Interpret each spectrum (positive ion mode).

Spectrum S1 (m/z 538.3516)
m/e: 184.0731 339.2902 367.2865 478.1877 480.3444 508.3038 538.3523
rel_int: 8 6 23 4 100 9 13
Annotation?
A weak lead: PC 18:0, C26H52NO8P, [M+H]+. This scan alone may not settle the call. Elutes at 1.9 min.
Fragment ions: 184.0731 C5H15NO4P+; 339.2902 C21H39O3+ (C5H14NO5P lost); 367.2865 C22H39O4+ (C4H14NO4P lost); 480.3444 C24H51NO6P+ (C2H2O2 lost); 508.3038 C24H47NO8P+ (C2H6 lost); 538.3523 C26H53NO8P+ precursor

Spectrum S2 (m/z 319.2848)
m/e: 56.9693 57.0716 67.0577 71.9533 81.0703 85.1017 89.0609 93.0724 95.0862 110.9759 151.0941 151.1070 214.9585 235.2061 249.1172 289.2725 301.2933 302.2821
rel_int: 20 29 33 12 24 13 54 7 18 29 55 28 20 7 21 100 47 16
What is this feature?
Ion formula probably C18H39O4+. Elutes at 1.9 min.

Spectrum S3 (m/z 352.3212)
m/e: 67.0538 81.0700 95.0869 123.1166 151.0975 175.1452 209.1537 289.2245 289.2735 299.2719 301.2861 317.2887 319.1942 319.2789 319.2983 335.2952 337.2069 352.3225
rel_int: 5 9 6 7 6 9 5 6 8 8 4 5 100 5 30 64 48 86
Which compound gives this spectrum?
Ion formula probably C22H42NO2+. Elutes at 1.9 min.

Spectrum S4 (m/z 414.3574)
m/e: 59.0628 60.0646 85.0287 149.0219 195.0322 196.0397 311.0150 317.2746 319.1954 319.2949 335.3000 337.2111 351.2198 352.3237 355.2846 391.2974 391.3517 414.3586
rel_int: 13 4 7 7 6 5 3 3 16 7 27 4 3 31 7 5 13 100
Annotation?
Ion formula probably C24H48NO4+. This scan alone may not settle the call. Elutes at 1.9 min.

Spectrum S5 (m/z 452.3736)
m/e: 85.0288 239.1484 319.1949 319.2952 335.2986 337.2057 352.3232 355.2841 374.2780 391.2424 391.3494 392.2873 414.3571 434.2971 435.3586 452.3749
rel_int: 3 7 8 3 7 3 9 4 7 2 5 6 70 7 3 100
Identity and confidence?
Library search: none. Candidate ion formulas, none certain: C27H50NO4+ (score 0.45, explains 33%). Elutes at 1.9 min.

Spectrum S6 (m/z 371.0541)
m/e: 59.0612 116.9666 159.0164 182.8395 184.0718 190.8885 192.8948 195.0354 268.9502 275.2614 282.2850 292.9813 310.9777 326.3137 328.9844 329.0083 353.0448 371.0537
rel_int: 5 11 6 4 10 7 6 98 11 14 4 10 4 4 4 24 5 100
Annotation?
Reads as metal adduct ion. This scan alone may not settle the call. Elutes at 2.0 min.

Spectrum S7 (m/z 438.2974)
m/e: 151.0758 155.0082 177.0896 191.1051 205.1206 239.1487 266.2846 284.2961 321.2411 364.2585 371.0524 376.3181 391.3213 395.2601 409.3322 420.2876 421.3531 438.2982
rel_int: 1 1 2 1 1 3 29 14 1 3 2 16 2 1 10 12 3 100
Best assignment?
Probably LPE O-16:1, C21H44NO6P, as [M+H]+. Elutes at 2.0 min.
Fragment ions: 151.0758 C9H11O2+; 266.2846 C18H36N+ (C3H9O6P lost); 284.2961 C18H38NO+ (C3H7O5P lost); 321.2411 C20H33O3+ (CH12NO3P lost); 420.2876 C21H43NO5P+ (H2O lost); 438.2982 C21H45NO6P+ precursor

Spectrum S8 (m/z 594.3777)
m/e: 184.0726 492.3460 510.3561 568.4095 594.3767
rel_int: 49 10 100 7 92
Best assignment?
A weak lead: PC 21:1;O, C29H56NO9P, [M+H]+. Elutes at 2.0 min.
Fragment ions: 184.0726 C5H15NO4P+; 492.3460 C25H51NO6P+ (C4H6O3 lost); 510.3561 C25H53NO7P+ (C4H4O2 lost); 594.3767 C29H57NO9P+ precursor

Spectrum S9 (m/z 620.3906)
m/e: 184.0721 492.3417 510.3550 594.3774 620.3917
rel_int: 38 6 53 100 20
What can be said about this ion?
Ion formula probably C31H59NO9P+. This scan alone may not settle the call. Elutes at 2.0 min.
Fragment ions: 510.3550 C25H53NO7P+ (C6H6O2 lost); 594.3774 C29H57NO9P+ (C2H2 lost); 620.3917 C31H59NO9P+ precursor

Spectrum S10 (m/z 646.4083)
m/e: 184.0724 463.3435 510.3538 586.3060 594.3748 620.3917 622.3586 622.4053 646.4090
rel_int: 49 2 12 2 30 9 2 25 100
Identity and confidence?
A weak lead: PS O-27:3, C33H60NO9P, [M+H]+. This scan alone may not settle the call. Elutes at 2.0 min.
Fragment ions: 184.0724 C9H12O4+•; 510.3538 C25H53NO7P+ (C8H8O2 lost); 594.3748 C29H57NO9P+ (C4H4 lost); 620.3917 C31H59NO9P+ (C2H2 lost); 646.4090 C33H61NO9P+ precursor

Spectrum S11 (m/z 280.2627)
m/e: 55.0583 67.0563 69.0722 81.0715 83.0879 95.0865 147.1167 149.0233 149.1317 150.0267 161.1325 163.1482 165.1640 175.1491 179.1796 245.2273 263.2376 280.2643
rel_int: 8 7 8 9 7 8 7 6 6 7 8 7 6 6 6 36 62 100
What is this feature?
Ion formula probably C18H34NO+. Elutes at 2.1 min.
Fragment ions: 95.0865 C7H11+ (C11H23NO lost); 147.1167 C11H15+ (C7H19NO lost); 149.1317 C11H17+ (C7H17NO lost); 163.1482 C12H19+ (C6H15NO lost); 165.1640 C12H21+ (C6H13NO lost); 179.1796 C13H23+ (C5H11NO lost); 245.2273 C18H29+ (H2O + NH3 lost); 263.2376 C18H31O+ (NH3 lost); 280.2643 C18H34NO+ precursor

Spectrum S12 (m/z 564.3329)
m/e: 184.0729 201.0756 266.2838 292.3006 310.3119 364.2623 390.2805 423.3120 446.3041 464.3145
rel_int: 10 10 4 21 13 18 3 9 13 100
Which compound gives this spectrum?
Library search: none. Candidate ion formulas, none certain: C34H46NO6+ (score 0.75, explains 97%). Assuming C34H46NO6+: fragments: 464.3145 C30H42NO3+, 446.3041 C30H40NO2+, 364.2623 C25H34NO+, 292.3006 C20H38N+, 201.0756 C9H13O5+. Elutes at 2.2 min.

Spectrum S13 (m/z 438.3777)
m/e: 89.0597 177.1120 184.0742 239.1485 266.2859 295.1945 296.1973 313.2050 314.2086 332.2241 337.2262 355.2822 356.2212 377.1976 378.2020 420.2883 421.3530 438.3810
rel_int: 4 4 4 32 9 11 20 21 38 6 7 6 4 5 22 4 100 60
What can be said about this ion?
Ion C23H52NO6+, likely [M+NH4]+ of C23H48O6; structure open. Class: Organooxygen compounds. This scan alone may not settle the call. Elutes at 2.2 min.
Fragment ions: 239.1485 C10H23O6+ (C13H29N lost); 421.3530 C23H49O6+ (NH3 lost); 438.3810 C23H52NO6+ precursor
Ranked candidates for C23H48O6 [M+NH4]+: 30% 2-[2-[2-[2-(2-tridecoxyethoxy)ethoxy]ethoxy]ethoxy]ethanol, CCCCCCCCCCCCCOCCOCCOCCOCCOCCO; 70% none of these

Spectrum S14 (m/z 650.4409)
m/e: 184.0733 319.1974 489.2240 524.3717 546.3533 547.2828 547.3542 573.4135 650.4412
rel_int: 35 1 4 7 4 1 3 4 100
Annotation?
Probably PC 25:1;O, C33H64NO9P, as [M+H]+. Elutes at 2.3 min.
Fragment ions: 184.0733 C5H15NO4P+; 524.3717 C26H55NO7P+ (C7H10O2 lost); 546.3533 C28H53NO7P+ (C5H12O2 lost); 547.3542 C32H52O5P+ (CH13NO4 lost); 573.4135 C28H62O9P+ (C5H3N lost); 650.4412 C33H65NO9P+ precursor

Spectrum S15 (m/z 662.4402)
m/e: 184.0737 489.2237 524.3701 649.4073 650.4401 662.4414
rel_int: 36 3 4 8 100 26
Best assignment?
A weak lead: PS O-28:2, C34H64NO9P, [M+H]+. Elutes at 2.3 min.
Fragment ions: 184.0737 C5H15NO4P+; 524.3701 C26H55NO7P+ (C8H10O2 lost); 662.4414 C34H65NO9P+ precursor

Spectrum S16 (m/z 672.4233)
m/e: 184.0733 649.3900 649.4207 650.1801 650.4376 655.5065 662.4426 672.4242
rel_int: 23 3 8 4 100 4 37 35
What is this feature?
Ion formula probably C33H64NNaO9P+. Another ion of the same compound would help confirm this. Much of the strong signal is not assigned to this ion. Elutes at 2.3 min.

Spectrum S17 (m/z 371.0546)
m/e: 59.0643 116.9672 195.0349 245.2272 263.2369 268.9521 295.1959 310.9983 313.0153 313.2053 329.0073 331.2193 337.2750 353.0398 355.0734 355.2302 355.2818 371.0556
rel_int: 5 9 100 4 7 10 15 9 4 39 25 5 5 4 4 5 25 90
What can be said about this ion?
Reads as metal adduct ion. This scan alone may not settle the call. Elutes at 2.3 min.

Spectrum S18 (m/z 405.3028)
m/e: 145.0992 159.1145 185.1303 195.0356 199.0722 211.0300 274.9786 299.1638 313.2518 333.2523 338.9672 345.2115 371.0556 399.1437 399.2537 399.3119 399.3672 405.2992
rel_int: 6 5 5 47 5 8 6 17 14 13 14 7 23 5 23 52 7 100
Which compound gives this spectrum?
Ion formula probably C25H41O4+. This scan alone may not settle the call. Much of the strong signal is not assigned to this ion. Elutes at 2.3 min.

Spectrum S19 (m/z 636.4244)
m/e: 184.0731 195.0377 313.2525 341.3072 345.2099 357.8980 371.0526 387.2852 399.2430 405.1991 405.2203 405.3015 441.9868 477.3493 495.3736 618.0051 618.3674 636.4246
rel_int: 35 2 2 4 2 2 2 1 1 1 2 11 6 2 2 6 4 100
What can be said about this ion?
Ion formula probably C32H63NO9P+. Elutes at 2.3 min.
Fragment ions: 184.0731 C5H15NO4P+; 313.2525 C22H33O+; 477.3493 C29H50O3P+ (C3H13NO6 lost); 636.4246 C32H63NO9P+ precursor

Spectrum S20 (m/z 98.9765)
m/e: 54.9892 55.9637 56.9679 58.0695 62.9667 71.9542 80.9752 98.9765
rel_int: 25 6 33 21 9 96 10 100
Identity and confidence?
Reads as inorganic or metal-containing ion. Elutes at 2.3 min.

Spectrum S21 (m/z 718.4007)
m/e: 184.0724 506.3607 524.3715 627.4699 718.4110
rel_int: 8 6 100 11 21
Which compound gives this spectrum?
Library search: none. Candidate ion formulas, none certain: C35H60NO14+ (score 0.41, explains 85%). Elutes at 2.5 min.

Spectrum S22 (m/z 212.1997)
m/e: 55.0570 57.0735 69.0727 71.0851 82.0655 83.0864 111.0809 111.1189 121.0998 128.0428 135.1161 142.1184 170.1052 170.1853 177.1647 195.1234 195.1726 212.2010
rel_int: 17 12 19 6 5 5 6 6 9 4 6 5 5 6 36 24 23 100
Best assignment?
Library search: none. No formula scored well. Neutral losses: NH3 to 195.1726. Fragments with one fitting formula: 111.0809 C7H11O+, 82.0655 C5H8N+, 71.0851 C5H11+. Elutes at 2.6 min.

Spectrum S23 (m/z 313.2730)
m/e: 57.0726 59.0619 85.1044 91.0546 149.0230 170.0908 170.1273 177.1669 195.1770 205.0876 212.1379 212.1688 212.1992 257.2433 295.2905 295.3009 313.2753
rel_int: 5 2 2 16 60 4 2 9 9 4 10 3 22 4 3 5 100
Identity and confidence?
Ion formula probably C19H37O3+. This scan alone may not settle the call. Elutes at 2.6 min.

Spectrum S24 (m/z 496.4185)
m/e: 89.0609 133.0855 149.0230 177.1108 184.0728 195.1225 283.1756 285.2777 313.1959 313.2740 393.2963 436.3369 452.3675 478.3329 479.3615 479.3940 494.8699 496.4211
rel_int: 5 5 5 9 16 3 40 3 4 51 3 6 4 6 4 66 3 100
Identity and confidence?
Ion C26H58NO7+, likely [M+NH4]+ of C26H54O7; structure open. This scan alone may not settle the call. Elutes at 2.6 min.
Fragment ions: 195.1225 C8H19O5+; 283.1756 C12H27O7+; 479.3940 C26H55O7+ (NH3 lost); 496.4211 C26H58NO7+ precursor
Ranked candidates for C26H54O7 [M+NH4]+: 30% 3,6,9,12,15,18-Hexaoxadotriacontan-1-ol, CCCCCCCCCCCCCCOCCOCCOCCOCCOCCOCCO; 5% CCCCCCCCCCCCC(C)OCCOCCOCCOCCOCCOCCO (in silico); 65% none of these

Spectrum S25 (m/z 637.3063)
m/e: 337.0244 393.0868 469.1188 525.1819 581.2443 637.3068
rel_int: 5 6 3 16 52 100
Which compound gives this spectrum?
Ion formula probably C33H51O8P2+. Another ion of the same compound would help confirm this. Elutes at 2.6 min.
Fragment ions: 337.0244 C11H15O8P2+; 393.0868 C15H23O8P2+; 469.1188 C21H27O8P2+ (C12H24 lost); 525.1819 C25H35O8P2+ (C8H16 lost); 581.2443 C29H43O8P2+ (C4H8 lost); 637.3068 C33H51O8P2+ precursor

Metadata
Sample origin: Rattus norvegicus
Preparation in this study: Lipid extraction from supraspinatus muscle.
Material: supraspinatus muscle
Setting: left shoulder
Time: 30 days after surgery
Health: rotator cuff tear
Data set: Metabolomics Workbench ST000666 - GNPS - Rat Rotator Cuff Lipidomics
